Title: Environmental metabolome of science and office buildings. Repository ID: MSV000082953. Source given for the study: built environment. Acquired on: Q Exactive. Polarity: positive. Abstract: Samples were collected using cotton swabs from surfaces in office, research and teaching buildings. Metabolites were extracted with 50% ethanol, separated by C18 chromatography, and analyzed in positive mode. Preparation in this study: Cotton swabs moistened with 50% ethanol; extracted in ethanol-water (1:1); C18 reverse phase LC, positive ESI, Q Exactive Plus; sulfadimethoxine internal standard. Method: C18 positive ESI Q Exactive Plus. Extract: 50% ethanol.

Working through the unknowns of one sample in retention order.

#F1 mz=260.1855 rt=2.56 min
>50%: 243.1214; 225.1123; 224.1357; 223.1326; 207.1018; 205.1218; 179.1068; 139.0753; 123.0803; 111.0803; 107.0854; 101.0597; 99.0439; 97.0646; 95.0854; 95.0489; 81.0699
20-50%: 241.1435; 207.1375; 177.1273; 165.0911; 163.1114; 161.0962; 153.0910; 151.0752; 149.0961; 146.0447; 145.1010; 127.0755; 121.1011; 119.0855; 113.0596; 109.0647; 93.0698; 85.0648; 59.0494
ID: Ion formula probably C13H26NO4+. (p = 0.81).
Peak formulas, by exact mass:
  m/z 207.1375 C13H19O2+
  m/z 179.1068 C11H15O2+
  m/z 177.1273 C12H17O+
  m/z 165.0911 C10H13O2+
  m/z 163.1114 C11H15O+
  m/z 161.0962 C11H13O+
  m/z 149.0961 C10H13O+
  m/z 145.1010 C11H13+
  m/z 139.0753 C8H11O2+
  m/z 127.0755 C7H11O2+
  m/z 123.0803 C8H11O+
  m/z 121.1011 C9H13+
  m/z 119.0855 C9H11+
  m/z 113.0596 C6H9O2+
  m/z 111.0803 C7H11O+
  m/z 109.0647 C7H9O+
  m/z 107.0854 C8H11+
  m/z 101.0597 C5H9O2+
  m/z 99.0439 C5H7O2+
  m/z 97.0646 C6H9O+
  m/z 95.0854 C7H11+
  m/z 95.0489 C6H7O+
  m/z 93.0698 C7H9+
  m/z 85.0648 C5H9O+
  m/z 81.0699 C6H9+
  m/z 59.0494 C3H7O+

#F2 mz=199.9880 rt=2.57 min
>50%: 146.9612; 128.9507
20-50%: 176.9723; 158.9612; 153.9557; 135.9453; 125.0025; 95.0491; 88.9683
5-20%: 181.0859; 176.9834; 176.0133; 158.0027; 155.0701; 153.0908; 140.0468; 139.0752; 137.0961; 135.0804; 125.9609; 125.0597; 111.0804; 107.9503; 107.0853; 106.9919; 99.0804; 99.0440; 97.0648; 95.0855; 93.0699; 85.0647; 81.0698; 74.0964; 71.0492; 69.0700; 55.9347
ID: Probably not a sample metabolite as such: iron adduct ion, FeC5H8N2O3+. (p = 0.95)

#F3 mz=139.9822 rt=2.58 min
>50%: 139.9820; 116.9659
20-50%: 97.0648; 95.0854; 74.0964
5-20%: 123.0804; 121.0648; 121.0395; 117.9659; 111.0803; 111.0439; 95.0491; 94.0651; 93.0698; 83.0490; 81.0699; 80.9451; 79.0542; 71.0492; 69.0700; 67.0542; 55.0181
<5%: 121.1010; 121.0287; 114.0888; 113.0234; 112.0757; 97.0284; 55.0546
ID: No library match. Formula: undetermined.

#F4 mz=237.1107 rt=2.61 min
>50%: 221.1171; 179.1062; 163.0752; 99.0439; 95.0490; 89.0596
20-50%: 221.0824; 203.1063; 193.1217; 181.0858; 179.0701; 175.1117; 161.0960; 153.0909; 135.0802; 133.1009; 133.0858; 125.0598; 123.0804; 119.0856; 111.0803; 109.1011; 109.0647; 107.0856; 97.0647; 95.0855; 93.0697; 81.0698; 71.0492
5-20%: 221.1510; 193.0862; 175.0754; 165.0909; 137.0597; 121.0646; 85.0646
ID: Ion formula probably C13H17O4+. (p = 0.73).
Peak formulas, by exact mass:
  m/z 193.1217 C12H17O2+
  m/z 193.0862 C11H13O3+
  m/z 181.0858 C10H13O3+
  m/z 179.1062 C11H15O2+
  m/z 179.0701 C10H11O3+
  m/z 175.1117 C12H15O+
  m/z 175.0754 C11H11O2+
  m/z 165.0909 C10H13O2+
  m/z 163.0752 C10H11O2+
  m/z 161.0960 C11H13O+
  m/z 153.0909 C9H13O2+
  m/z 137.0597 C8H9O2+
  m/z 135.0802 C9H11O+
  m/z 133.1009 C10H13+
  m/z 133.0858 C6H13O3+
  m/z 125.0598 C7H9O2+
  m/z 123.0804 C8H11O+
  m/z 121.0646 C8H9O+
  m/z 119.0856 C9H11+
  m/z 111.0803 C7H11O+
  m/z 109.1011 C8H13+
  m/z 109.0647 C7H9O+
  m/z 107.0856 C8H11+
  m/z 99.0439 C5H7O2+
  m/z 97.0647 C6H9O+
  m/z 95.0855 C7H11+
  m/z 95.0490 C6H7O+
  m/z 93.0697 C7H9+
  m/z 89.0596 C4H9O2+
  m/z 85.0646 C5H9O+
  m/z 81.0698 C6H9+
  m/z 71.0492 C4H7O+

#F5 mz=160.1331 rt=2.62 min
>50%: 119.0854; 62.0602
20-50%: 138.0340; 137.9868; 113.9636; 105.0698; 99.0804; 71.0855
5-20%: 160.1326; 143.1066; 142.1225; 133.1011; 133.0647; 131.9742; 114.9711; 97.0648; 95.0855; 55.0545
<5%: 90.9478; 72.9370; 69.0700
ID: Ion formula C8H18NO2+; adduct and structure open. Much of the strong signal is not assigned to this ion.

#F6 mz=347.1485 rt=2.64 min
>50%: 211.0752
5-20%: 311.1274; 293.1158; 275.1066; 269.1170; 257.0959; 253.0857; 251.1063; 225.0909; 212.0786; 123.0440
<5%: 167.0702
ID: Tentatively Oc1ccc2cc1-c1cc(ccc1O)CC(O)C(O)CC(O)C(O)C2 or a related isomer (C19H22O6, [M+H]+). (p = 0.52).
Chance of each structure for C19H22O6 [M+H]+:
  Oc1ccc2cc1-c1cc(ccc1O)CC(O)C(O)CC(O)C(O)C2 (0.35)
  Oc1ccc2cc1-c1cc(ccc1O)CC(O)C(O)C(O)CC(O)C2 (0.08)
  none of these (0.57)
Peak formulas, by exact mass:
  m/z 311.1274 C19H19O4+
  m/z 275.1066 C19H15O2+
  m/z 269.1170 C17H17O3+
  m/z 257.0959 C19H13O+
  m/z 253.0857 C16H13O3+
  m/z 251.1063 C17H15O2+
  m/z 225.0909 C15H13O2+
  m/z 211.0752 C14H11O2+
  m/z 167.0702 C9H11O3+
  m/z 123.0440 C7H7O2+

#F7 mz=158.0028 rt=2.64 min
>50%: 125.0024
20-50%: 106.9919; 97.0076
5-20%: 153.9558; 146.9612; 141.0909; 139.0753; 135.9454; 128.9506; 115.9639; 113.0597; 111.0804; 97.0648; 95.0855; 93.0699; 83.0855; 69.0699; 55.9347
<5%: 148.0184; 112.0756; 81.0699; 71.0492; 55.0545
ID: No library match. Formula: undetermined.

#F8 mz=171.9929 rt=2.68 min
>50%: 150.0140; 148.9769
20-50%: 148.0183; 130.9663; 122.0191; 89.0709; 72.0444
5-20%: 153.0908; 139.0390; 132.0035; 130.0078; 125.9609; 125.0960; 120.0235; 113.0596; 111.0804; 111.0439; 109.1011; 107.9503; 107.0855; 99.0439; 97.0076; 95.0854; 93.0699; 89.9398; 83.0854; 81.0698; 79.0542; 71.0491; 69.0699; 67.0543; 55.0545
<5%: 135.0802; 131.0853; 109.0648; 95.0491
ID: Reads as inorganic or metal-containing ion. (p = 0.80)

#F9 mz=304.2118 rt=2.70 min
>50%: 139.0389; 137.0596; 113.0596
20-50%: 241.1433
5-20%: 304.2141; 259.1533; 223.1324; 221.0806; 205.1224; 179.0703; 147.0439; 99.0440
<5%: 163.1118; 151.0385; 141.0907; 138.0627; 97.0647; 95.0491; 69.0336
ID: C15H30NO5+; most likely C15H26O5 as [M+NH4]+. No structure assigned. (p = 0.81).
Peak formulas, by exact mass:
  m/z 304.2141 C15H30NO5+ (precursor)
  m/z 259.1533 C13H23O5+
  m/z 241.1433 C13H21O4+
  m/z 223.1324 C13H19O3+
  m/z 205.1224 C13H17O2+
  m/z 163.1118 C11H15O+
  m/z 151.0385 C8H7O3+
  m/z 147.0439 C9H7O2+
  m/z 141.0907 C8H13O2+
  m/z 139.0389 C7H7O3+
  m/z 137.0596 C8H9O2+
  m/z 113.0596 C6H9O2+
  m/z 99.0440 C5H7O2+
  m/z 97.0647 C6H9O+
  m/z 95.0491 C6H7O+
  m/z 69.0336 C4H5O+

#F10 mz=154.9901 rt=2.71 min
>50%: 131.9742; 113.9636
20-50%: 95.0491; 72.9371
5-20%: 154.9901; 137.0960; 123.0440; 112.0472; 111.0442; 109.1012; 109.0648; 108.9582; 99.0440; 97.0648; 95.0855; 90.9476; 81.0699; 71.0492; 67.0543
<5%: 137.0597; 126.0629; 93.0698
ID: Probably not a sample metabolite as such: iron adduct ion, FeC4H7N2O+. (p = 0.89)

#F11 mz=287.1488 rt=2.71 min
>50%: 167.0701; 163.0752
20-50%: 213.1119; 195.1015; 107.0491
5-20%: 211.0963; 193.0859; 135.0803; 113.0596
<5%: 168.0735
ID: C14H23O6+; most likely C14H22O6 as [M+H]+. No structure assigned. (p = 0.86).
Chance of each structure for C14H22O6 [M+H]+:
  COc1cc(CCCO)cc(OC)c1OC(CO)CO (0.14)
  none of these (0.86)
Peak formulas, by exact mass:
  m/z 213.1119 C11H17O4+
  m/z 211.0963 C11H15O4+
  m/z 195.1015 C11H15O3+
  m/z 193.0859 C11H13O3+
  m/z 167.0701 C9H11O3+
  m/z 135.0803 C9H11O+
  m/z 113.0596 C6H9O2+
  m/z 107.0491 C7H7O+

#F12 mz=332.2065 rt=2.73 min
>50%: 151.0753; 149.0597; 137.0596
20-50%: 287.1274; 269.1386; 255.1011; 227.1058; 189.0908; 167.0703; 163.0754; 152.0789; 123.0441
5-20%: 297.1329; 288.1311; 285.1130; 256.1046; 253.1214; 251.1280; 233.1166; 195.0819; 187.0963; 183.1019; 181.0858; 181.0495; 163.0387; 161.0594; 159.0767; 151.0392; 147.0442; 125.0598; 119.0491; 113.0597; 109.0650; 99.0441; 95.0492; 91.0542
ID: Ion formula probably C16H30NO6+. (p = 0.83).
Peak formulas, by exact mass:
  m/z 269.1386 C14H21O5+
  m/z 251.1280 C14H19O4+
  m/z 233.1166 C14H17O3+
  m/z 187.0963 C9H15O4+
  m/z 183.1019 C10H15O3+
  m/z 181.0858 C10H13O3+
  m/z 181.0495 C9H9O4+
  m/z 167.0703 C9H11O3+
  m/z 163.0754 C10H11O2+
  m/z 163.0387 C9H7O3+
  m/z 161.0594 C10H9O2+
  m/z 151.0753 C9H11O2+
  m/z 151.0392 C8H7O3+
  m/z 149.0597 C9H9O2+
  m/z 147.0442 C9H7O2+
  m/z 137.0596 C8H9O2+
  m/z 125.0598 C7H9O2+
  m/z 123.0441 C7H7O2+
  m/z 119.0491 C8H7O+
  m/z 113.0597 C6H9O2+
  m/z 109.0650 C7H9O+
  m/z 99.0441 C5H7O2+
  m/z 95.0492 C6H7O+
  m/z 91.0542 C7H7+

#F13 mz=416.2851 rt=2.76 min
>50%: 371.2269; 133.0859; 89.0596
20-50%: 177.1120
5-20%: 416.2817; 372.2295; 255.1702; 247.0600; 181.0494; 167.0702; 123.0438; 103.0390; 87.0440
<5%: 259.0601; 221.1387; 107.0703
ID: C18H42NO9+; most likely C18H38O9 as [M+NH4]+. No structure assigned. Class: Organooxygen compounds. (p = 0.82).
Chance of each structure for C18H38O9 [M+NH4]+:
  3,6,9,12,15,18,21,24-octaoxahexacosan-1-ol, CCOCCOCCOCCOCCOCCOCCOCCOCCO (0.41)
  none of these (0.59)
Peak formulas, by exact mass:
  m/z 416.2817 C18H42NO9+ (precursor)
  m/z 371.2269 C16H35O9+
  m/z 221.1387 C10H21O5+
  m/z 181.0494 C9H9O4+
  m/z 177.1120 C8H17O4+
  m/z 167.0702 C9H11O3+
  m/z 133.0859 C6H13O3+
  m/z 123.0438 C7H7O2+
  m/z 107.0703 C4H11O3+
  m/z 103.0390 C4H7O3+
  m/z 89.0596 C4H9O2+
  m/z 87.0440 C4H7O2+

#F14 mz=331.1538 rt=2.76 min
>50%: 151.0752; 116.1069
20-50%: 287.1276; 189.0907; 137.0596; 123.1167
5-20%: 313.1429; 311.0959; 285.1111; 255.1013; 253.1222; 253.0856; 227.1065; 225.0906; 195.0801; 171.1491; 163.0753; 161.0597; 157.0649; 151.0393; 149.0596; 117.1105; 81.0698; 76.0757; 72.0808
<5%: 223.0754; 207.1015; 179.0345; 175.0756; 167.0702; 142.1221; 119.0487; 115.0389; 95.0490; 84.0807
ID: C19H23O5+; most likely C19H22O5 as [M+H]+. No structure assigned. (p = 0.92).
Chance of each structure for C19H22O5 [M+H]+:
  COc1cc(C2Cc3cc(CCCO)cc(OC)c3O2)ccc1O (in silico) (0.04)
  Tetrahydrosappanone A Trimethyl Ether, COc1ccc2c(c1)OCC(Cc1ccc(OC)c(OC)c1)C2O (0.04)
  COc1cc(C2Oc3c(OC)cc(C(C)O)cc3C2C)ccc1O (in silico) (0.03)
  none of these (0.89)
Peak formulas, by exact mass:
  m/z 313.1429 C19H21O4+
  m/z 287.1276 C17H19O4+
  m/z 285.1111 C17H17O4+
  m/z 255.1013 C16H15O3+
  m/z 253.1222 C17H17O2+
  m/z 253.0856 C16H13O3+
  m/z 227.1065 C15H15O2+
  m/z 225.0906 C15H13O2+
  m/z 207.1015 C12H15O3+
  m/z 195.0801 C14H11O+
  m/z 189.0907 C12H13O2+
  m/z 179.0345 C9H7O4+
  m/z 175.0756 C11H11O2+
  m/z 167.0702 C9H11O3+
  m/z 163.0753 C10H11O2+
  m/z 161.0597 C10H9O2+
  m/z 157.0649 C11H9O+
  m/z 151.0752 C9H11O2+
  m/z 151.0393 C8H7O3+
  m/z 149.0596 C9H9O2+
  m/z 137.0596 C8H9O2+
  m/z 123.1167 C9H15+
  m/z 119.0487 C8H7O+
  m/z 115.0389 C5H7O3+
  m/z 95.0490 C6H7O+
  m/z 81.0698 C6H9+

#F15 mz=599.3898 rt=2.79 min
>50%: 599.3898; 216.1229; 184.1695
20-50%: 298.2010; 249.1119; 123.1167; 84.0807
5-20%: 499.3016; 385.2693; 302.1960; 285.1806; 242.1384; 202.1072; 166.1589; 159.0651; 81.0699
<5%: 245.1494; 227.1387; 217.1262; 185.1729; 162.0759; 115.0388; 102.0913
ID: Ion formula probably C31H55N2O9+. (p = 0.59).
Peak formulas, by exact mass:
  m/z 599.3898 C31H55N2O9+ (precursor)
  m/z 499.3016 C25H43N2O8+
  m/z 385.2693 C20H37N2O5+
  m/z 302.1960 C15H28NO5+
  m/z 298.2010 C16H28NO4+
  m/z 285.1806 C14H25N2O4+
  m/z 249.1119 C14H17O4+
  m/z 245.1494 C11H21N2O4+
  m/z 242.1384 C12H20NO4+
  m/z 227.1387 C11H19N2O3+
  m/z 216.1229 C10H18NO4+
  m/z 202.1072 C9H16NO4+
  m/z 184.1695 C11H22NO+
  m/z 166.1589 C11H20N+
  m/z 162.0759 C6H12NO4+
  m/z 159.0651 C7H11O4+
  m/z 123.1167 C9H15+
  m/z 115.0388 C5H7O3+
  m/z 102.0913 C5H12NO+
  m/z 84.0807 C5H10N+
  m/z 81.0699 C6H9+
